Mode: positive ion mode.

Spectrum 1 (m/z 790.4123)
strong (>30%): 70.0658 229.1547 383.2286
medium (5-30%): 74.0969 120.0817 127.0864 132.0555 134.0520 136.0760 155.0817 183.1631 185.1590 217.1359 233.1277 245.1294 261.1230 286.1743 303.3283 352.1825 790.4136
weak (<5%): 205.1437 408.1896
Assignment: Tentatively CCC(C)C(NC(=O)C1CCCN1C(=O)CNC(=O)C1CCCN1C(=O)C(Cc1ccccc1)NC(=O)C1CCCN1C(=O)C(N)Cc1ccc(O)cc1)C(=O)O or a related isomer (C41H55N7O9, [M+H]+). Confidence 0.67. Eluted at 2.5 min.
Possible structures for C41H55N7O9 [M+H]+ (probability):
  CCC(C)C(NC(=O)C1CCCN1C(=O)CNC(=O)C1CCCN1C(=O)C(Cc1ccccc1)NC(=O)C1CCCN1C(=O)C(N)Cc1ccc(O)cc1)C(=O)O, p=67%
  CC(C)CC(NC(=O)C1CCCN1C(=O)CNC(=O)C1CCCN1C(=O)C(Cc1ccccc1)NC(=O)C1CCCN1C(=O)C(N)Cc1ccc(O)cc1)C(=O)O (in silico), p=3%
  not listed, p=30%
Peak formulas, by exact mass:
  790.4136: C41H56N7O9+ (precursor)
  286.1743: C11H22N6O3+•
  261.1230: C14H17N2O3+
  245.1294: C14H17N2O2+
  233.1277: C11H15N5O+•
  229.1547: C11H21N2O3+
  205.1437: C10H21O4+
  155.0817: C7H11N2O2+
  136.0760: C8H10NO+
  132.0555: C7H6N3+
  127.0864: C6H11N2O+
  120.0817: C8H10N+
  74.0969: C4H12N+
  70.0658: C4H8N+

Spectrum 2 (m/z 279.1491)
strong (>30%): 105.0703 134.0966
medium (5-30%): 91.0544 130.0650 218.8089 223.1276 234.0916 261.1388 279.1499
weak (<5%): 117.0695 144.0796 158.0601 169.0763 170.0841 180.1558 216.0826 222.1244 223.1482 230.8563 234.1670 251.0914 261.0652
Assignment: [M+H]+ of C18H18N2O, probably 1-(1H-indol-3-yl)-2-(2-phenylethylamino)ethanone, O=C(CNCCc1ccccc1)c1c[nH]c2ccccc12. Confidence 0.73. Eluted at 2.7 min.
Possible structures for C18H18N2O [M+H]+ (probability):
  1-(1H-indol-3-yl)-2-(2-phenylethylamino)ethanone, O=C(CNCCc1ccccc1)c1c[nH]c2ccccc12, p=73%
  not listed, p=27%
Peak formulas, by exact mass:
  279.1499: C18H19N2O+ (precursor)
  261.1388: C18H17N2+
  234.0916: C16H12NO+
  134.0966: C9H12N+ (piece *CNCCc1ccccc1)
  130.0650: C9H8N+ indolylmethyl (quinolinium)
  105.0703: C8H9+ (piece *CCc1ccccc1)
  91.0544: C7H7+ benzyl/tropylium

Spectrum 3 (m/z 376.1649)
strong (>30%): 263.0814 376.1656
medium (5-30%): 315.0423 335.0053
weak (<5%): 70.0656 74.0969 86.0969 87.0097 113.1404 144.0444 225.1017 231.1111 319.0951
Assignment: Fragments with one fitting formula: 144.0444 C9H6NO+, 86.0969 C5H12N+, 74.0969 C4H12N+, 70.0656 C4H8N+. Eluted at 2.3 min.

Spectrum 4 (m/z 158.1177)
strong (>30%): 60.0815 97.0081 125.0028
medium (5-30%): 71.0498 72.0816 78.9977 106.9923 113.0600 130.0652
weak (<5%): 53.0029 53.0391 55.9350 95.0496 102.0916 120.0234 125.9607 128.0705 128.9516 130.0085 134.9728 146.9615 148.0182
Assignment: Tentative composition C8H16NO2+. Eluted at 2.6 min.

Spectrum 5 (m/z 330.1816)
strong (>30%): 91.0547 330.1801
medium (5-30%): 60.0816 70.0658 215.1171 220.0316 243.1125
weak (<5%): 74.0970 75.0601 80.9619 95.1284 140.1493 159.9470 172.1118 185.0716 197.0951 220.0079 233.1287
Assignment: Tentative composition C18H24N3O3+. Confidence 0.84. Eluted at 2.6 min.
Peak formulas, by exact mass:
  330.1801: C18H24N3O3+ (precursor)
  243.1125: C14H15N2O2+
  91.0547: C7H7+
  74.0970: C4H12N+
  70.0658: C4H8N+
  60.0816: C3H10N+

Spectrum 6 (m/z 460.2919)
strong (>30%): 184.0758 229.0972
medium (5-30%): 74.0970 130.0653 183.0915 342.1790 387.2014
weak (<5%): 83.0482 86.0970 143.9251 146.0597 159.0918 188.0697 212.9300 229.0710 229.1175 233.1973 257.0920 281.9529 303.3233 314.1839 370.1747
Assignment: Fragments with one fitting formula: 130.0653 C9H8N+, 74.0970 C4H12N+. Eluted at 2.6 min.

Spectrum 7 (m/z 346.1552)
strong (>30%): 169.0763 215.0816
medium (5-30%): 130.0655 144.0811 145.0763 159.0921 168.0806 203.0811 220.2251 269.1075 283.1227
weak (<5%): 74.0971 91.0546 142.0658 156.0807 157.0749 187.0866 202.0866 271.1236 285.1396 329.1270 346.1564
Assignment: Tentatively O=C(O)C1Cc2c([nH]c3ccccc23)C(Cc2c[nH]c3ccccc23)N1 (C21H19N3O2, [M+H]+). Confidence 0.64. Eluted at 2.7 min.
Possible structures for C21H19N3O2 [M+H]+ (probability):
  O=C(O)C1Cc2c([nH]c3ccccc23)C(Cc2c[nH]c3ccccc23)N1, p=64%
  O=C(O)C1Cc2c([nH]c3ccccc23)C(Cc2cc3ccccc3[nH]2)N1, p=4%
  not listed, p=32%
Peak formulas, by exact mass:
  346.1564: C21H20N3O2+ (precursor)
  283.1227: C20H15N2+
  269.1075: C19H13N2+
  215.0816: C12H11N2O2+
  203.0811: C11H11N2O2+
  187.0866: C11H11N2O+
  169.0763: C11H9N2+
  168.0806: C12H10N+
  159.0921: C10H11N2+
  156.0807: C11H10N+
  145.0763: C9H9N2+
  144.0811: C10H10N+
  130.0655: C9H8N+

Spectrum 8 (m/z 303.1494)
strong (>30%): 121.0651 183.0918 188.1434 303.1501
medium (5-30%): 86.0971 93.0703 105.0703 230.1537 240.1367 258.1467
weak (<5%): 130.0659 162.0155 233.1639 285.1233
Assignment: Fragments with one fitting formula: 121.0651 C8H9O+, 105.0703 C8H9+, 93.0703 C7H9+. Eluted at 2.5 min.

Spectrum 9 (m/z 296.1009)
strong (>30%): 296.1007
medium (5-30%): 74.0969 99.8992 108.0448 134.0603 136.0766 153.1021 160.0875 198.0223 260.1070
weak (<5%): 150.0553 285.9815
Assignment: Ion formula C14H15N3NaO3+; adduct and structure open. Another ion of the same compound would help confirm this. Confidence 0.97. Eluted at 2.4 min.
Peak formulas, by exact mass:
  296.1007: C14H15N3NaO3+ (precursor)
  160.0875: C9H10N3+
  153.1021: C8H13N2O+
  150.0553: C8H8NO2+
  136.0766: C8H10NO+
  134.0603: C8H8NO+
  108.0448: C6H6NO+

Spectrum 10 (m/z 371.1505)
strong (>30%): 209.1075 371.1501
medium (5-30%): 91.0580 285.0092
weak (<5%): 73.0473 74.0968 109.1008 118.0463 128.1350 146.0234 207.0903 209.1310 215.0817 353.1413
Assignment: Tentative composition C22H19N4O2+. Confidence 0.58. Eluted at 2.7 min.
Peak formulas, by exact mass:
  371.1501: C22H19N4O2+ (precursor)
  215.0817: C12H11N2O2+
  209.1075: C14H13N2+

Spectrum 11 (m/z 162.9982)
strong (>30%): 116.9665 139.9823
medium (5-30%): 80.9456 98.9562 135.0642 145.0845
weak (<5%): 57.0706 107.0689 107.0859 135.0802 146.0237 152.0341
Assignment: Reads as inorganic or metal-containing ion. Confidence 0.80. Eluted at 2.3 min.

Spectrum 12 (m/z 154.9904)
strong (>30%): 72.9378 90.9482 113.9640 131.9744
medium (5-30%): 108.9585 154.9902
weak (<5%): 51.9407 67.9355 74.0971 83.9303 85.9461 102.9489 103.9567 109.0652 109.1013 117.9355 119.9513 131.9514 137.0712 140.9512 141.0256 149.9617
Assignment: Reads as inorganic or metal-containing ion. Confidence 0.80. Eluted at 2.4 min.

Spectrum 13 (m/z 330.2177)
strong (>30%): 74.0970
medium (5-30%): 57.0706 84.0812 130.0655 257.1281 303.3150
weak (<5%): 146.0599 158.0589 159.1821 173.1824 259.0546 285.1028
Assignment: Candidate ion formulas, none certain: C19H28N3O2+ (47% of fragment height). Fragments with one fitting formula: 130.0655 C9H8N+, 84.0812 C5H10N+, 74.0970 C4H12N+. Eluted at 2.5 min.

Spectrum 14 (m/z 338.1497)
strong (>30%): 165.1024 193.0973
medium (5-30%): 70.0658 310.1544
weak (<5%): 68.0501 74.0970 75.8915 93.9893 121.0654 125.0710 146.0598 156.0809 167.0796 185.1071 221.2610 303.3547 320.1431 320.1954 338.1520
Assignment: Likely formula C19H19N3O3 ([M+H]+, ion C19H20N3O3+). Confidence 0.84. Eluted at 2.4 min.
Peak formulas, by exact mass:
  338.1520: C19H20N3O3+ (precursor)
  193.0973: C10H13N2O2+
  165.1024: C9H13N2O+
  125.0710: C6H9N2O+
  74.0970: C4H12N+
  70.0658: C4H8N+

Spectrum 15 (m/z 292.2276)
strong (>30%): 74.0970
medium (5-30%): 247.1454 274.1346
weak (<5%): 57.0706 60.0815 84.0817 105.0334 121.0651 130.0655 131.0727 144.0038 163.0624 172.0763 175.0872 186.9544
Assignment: Tentative composition C18H30NO2+. This spectrum alone may not be enough to confirm it. Confidence 0.71. Eluted at 2.5 min.
Peak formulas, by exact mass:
  130.0655: C9H8N+
  74.0970: C4H12N+

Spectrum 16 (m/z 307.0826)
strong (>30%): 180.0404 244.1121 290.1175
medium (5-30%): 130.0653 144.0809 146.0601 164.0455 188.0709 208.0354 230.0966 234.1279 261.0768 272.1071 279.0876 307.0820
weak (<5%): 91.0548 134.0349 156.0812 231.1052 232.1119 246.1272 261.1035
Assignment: Neutral losses: CH2O2 to 261.0768. Fragments with one fitting formula: 146.0601 C9H8NO+, 144.0809 C10H10N+, 130.0653 C9H8N+. Eluted at 2.5 min.

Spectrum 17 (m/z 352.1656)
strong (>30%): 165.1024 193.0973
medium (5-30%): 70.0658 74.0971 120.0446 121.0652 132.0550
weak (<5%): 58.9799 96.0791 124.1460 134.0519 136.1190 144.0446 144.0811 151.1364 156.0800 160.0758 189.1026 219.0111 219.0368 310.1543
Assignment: Tentative composition C20H22N3O3+. Another ion of the same compound would help confirm this. Confidence 0.60. Eluted at 2.7 min.
Peak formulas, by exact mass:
  193.0973: C10H13N2O2+
  165.1024: C9H13N2O+
  132.0550: C7H6N3+
  121.0652: C8H9O+
  120.0446: C7H6NO+
  74.0971: C4H12N+
  70.0658: C4H8N+

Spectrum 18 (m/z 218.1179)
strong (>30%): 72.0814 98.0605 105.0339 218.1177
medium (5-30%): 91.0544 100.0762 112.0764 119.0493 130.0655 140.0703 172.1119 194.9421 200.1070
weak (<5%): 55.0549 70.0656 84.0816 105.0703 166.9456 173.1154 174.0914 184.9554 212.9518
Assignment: Tentatively [(2R,3S)-3-phenyloxiran-2-yl]-pyrrolidin-1-ylmethanone, O=C(C1OC1c1ccccc1)N1CCCC1 (C13H15NO2, [M+H]+). Confidence 0.67. Eluted at 2.5 min.
Possible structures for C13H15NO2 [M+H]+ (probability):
  [(2R,3S)-3-phenyloxiran-2-yl]-pyrrolidin-1-ylmethanone, O=C(C1OC1c1ccccc1)N1CCCC1, p=67%
  not listed, p=33%
Peak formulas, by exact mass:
  218.1177: C13H16NO2+ (precursor)
  200.1070: C13H14NO+
  174.0914: C11H12NO+
  172.1119: C12H14N+
  140.0703: C7H10NO2+
  130.0655: C9H8N+
  119.0493: C8H7O+
  112.0764: C6H10NO+
  105.0703: C8H9+
  105.0339: C7H5O+
  100.0762: C5H10NO+
  98.0605: C5H8NO+
  91.0544: C7H7+
  84.0816: C5H10N+
  72.0814: C4H10N+
  70.0656: C4H8N+
  55.0549: C4H7+

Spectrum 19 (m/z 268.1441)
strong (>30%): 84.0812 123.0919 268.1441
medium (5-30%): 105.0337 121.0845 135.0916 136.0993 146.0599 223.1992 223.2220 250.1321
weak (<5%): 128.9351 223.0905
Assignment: Likely formula C16H17N3O ([M+H]+, ion C16H18N3O+). Confidence 0.78. Eluted at 2.6 min.
Peak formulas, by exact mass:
  268.1441: C16H18N3O+ (precursor)
  146.0599: C9H8NO+
  136.0993: C8H12N2+•
  135.0916: C8H11N2+
  123.0919: C7H11N2+
  105.0337: C7H5O+
  84.0812: C5H10N+

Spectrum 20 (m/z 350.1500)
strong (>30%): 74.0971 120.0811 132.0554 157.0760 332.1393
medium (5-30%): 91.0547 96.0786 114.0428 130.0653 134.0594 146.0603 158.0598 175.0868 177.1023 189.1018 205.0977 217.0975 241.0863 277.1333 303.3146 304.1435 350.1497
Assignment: Tentatively O=C1NC(Cc2ccccc2)C(=O)N2C1CC1(O)c3ccccc3NC21 or a related isomer (C20H19N3O3, [M+H]+). Confidence 0.63. Eluted at 2.7 min.
Possible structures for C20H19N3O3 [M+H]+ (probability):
  O=C1NC(Cc2ccccc2)C(=O)N2C1CC1(O)c3ccccc3NC21, p=63%
  not listed, p=37%
Peak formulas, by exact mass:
  350.1497: C20H20N3O3+ (precursor)
  332.1393: C20H18N3O2+
  277.1333: C18H17N2O+
  241.0863: C15H13O3+
  217.0975: C12H13N2O2+
  205.0977: C11H13N2O2+
  189.1018: C11H13N2O+
  177.1023: C10H13N2O+
  175.0868: C10H11N2O+
  158.0598: C10H8NO+
  157.0760: C10H9N2+
  146.0603: C9H8NO+
  132.0554: C7H6N3+
  130.0653: C9H8N+
  120.0811: C8H10N+
  91.0547: C7H7+
  74.0971: C4H12N+

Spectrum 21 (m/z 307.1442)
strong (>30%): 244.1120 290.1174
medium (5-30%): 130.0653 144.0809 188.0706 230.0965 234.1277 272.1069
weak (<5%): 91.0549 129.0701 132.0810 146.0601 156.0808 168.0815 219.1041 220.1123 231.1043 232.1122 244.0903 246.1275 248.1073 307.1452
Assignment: [M+H]+ of C19H18N2O2, probably O=C(O)C1Cc2c([nH]c3ccccc23)C(Cc2ccccc2)N1. Confidence 0.70. Eluted at 2.4 min.
Possible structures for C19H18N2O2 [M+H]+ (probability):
  O=C(O)C1Cc2c([nH]c3ccccc23)C(Cc2ccccc2)N1, p=70%
  not listed, p=30%
Peak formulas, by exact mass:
  307.1452: C19H19N2O2+ (precursor)
  290.1174: C19H16NO2+
  272.1069: C19H14NO+
  244.1120: C18H14N+
  234.1277: C17H16N+
  230.0965: C17H12N+
  188.0706: C11H10NO2+
  146.0601: C9H8NO+
  144.0809: C10H10N+
  130.0653: C9H8N+ indolylmethyl (quinolinium)

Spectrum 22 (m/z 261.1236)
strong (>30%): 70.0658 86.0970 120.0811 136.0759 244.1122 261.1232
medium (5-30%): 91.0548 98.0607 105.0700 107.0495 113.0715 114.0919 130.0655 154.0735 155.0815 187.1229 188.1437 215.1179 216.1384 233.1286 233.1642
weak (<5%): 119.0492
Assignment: [M+H]+ of C14H16N2O3; probably cyclo(tyrosyl-prolyl), O=C1NC(Cc2ccc(O)cc2)C(=O)N2CCCC12 or a near isomer. Confidence 0.88. Eluted at 2.7 min.
Possible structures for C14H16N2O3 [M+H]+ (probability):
  cyclo(tyrosyl-prolyl), O=C1NC(Cc2ccc(O)cc2)C(=O)N2CCCC12, p=88%
  O=C1NC2CCCN(C2=O)C1Cc1ccc(O)cc1, p=6%
  not listed, p=6%
Peak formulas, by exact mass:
  261.1232: C14H17N2O3+ (precursor)
  233.1286: C13H17N2O2+
  215.1179: C13H15N2O+
  187.1229: C12H15N2+
  155.0815: C7H11N2O2+
  136.0759: C8H10NO+
  130.0655: C9H8N+
  120.0811: C8H10N+
  119.0492: C8H7O+
  114.0919: C6H12NO+
  113.0715: C5H9N2O+
  107.0495: C7H7O+
  105.0700: C8H9+
  98.0607: C5H8NO+
  91.0548: C7H7+
  86.0970: C5H12N+
  70.0658: C4H8N+

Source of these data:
Sample origin: Bacillus subtilis
Study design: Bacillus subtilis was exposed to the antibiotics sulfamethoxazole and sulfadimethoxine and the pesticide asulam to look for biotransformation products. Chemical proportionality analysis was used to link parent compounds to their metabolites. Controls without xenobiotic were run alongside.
This injection: treatment: sulfamethoxazole
Title: ChemProp2-Xenobiotic Metabolism
Keywords: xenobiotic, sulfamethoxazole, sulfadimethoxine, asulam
